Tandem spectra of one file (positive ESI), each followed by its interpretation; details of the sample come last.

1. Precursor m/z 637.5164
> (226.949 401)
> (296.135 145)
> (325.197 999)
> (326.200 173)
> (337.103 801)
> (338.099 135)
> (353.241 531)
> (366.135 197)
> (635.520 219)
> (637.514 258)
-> No annotation. tR 787 s.

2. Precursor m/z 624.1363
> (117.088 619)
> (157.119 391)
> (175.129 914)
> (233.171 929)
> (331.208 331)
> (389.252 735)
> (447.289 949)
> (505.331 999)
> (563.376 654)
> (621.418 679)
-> Unassigned. tR 663 s.

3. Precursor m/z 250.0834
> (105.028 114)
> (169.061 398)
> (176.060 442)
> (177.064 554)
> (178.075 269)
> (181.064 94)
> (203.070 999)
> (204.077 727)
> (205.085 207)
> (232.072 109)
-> Mass differences fit H2O to 232.072, CH2O2 to 204.077. tR 505 s.

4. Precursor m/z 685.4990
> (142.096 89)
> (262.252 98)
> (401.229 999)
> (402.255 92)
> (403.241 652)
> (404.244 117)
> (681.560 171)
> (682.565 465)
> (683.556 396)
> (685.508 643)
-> Low-mass fragments fit 142.096 C6H12N3O+. tR 703 s.

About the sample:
Source: Homo sapiens
Instrument: maXis
Study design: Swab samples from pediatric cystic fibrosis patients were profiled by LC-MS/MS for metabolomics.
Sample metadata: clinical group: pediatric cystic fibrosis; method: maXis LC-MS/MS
Data set: Pediatric CF samples
Tags: Cystic fibrosis, pediatric
